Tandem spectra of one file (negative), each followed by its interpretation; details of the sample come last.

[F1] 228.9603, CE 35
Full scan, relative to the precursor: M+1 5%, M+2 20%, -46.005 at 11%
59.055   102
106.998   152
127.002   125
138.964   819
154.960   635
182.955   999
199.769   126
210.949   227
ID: Reads as inorganic or metal-containing ion. Retention 13.9 min.

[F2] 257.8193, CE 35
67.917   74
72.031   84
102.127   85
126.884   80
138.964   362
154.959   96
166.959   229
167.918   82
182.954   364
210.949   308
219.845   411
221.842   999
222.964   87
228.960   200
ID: Reads as inorganic or metal-containing ion. Retention 13.9 min.

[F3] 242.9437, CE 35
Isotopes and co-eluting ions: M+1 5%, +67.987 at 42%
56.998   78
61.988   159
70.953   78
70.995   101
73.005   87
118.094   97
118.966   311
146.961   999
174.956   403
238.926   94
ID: Reads as inorganic or metal-containing ion. A better scan would help confirm this. Retention 14.0 min.

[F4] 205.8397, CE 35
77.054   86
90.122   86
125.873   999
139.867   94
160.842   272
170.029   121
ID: Reads as inorganic or metal-containing ion. Retention 14.0 min.

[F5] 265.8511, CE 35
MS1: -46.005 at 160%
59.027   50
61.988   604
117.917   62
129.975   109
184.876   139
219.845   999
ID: Reads as inorganic or metal-containing ion. Retention 14.0 min.

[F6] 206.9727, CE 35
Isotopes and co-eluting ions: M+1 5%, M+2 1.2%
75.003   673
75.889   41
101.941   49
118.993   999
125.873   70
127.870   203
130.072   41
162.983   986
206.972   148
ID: Reads as inorganic or metal-containing ion. Retention 14.0 min.

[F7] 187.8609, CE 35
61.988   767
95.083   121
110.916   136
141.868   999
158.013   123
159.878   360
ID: Reads as inorganic or metal-containing ion. A better scan would help confirm this. Retention 13.9 min.

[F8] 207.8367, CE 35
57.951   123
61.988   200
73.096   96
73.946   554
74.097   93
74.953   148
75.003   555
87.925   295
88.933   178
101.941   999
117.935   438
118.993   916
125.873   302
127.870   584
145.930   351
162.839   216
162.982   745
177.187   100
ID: Reads as inorganic or metal-containing ion. The spectrum may be mixed. Retention 14.0 min.

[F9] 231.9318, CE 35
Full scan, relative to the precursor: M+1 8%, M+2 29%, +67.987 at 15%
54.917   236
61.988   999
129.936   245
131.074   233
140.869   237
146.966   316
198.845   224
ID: Reads as inorganic or metal-containing ion. Retention 14.0 min.

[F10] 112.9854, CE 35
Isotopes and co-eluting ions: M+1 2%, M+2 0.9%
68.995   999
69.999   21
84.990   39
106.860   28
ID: Likely Trifluoroacetic acid, O=C(O)C(F)(F)F (C2HF3O2, [M-H]-). A better scan would help confirm this. Retention 14.0 min.
Candidates for C2HF3O2 [M-H]-, with the chance of each: Trifluoroacetic acid, O=C(O)C(F)(F)F 0.77; none of these 0.23
Assigned peaks: 68.995 CF3-

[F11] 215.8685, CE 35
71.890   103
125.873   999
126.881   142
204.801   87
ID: Reads as inorganic or metal-containing ion. Retention 14.0 min.

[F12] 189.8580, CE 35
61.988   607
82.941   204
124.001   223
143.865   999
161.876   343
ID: Reads as inorganic or metal-containing ion. Retention 13.9 min.

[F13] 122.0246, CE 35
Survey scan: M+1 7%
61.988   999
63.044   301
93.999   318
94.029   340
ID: Ion formula probably C6H4NO2-. A better scan would help confirm this. Some main peaks are unassigned, so the spectrum may be mixed. Retention 14.0 min.

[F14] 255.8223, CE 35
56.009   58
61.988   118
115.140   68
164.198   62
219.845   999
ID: Reads as inorganic or metal-containing ion. A better scan would help confirm this. Retention 14.0 min.

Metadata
Organism or sample type: Vibrio cholerae
MS platform: Thermo Fusion Orbitrap
Method: rp neg
Material: bacterial cells
Strain: N16961 background
Sample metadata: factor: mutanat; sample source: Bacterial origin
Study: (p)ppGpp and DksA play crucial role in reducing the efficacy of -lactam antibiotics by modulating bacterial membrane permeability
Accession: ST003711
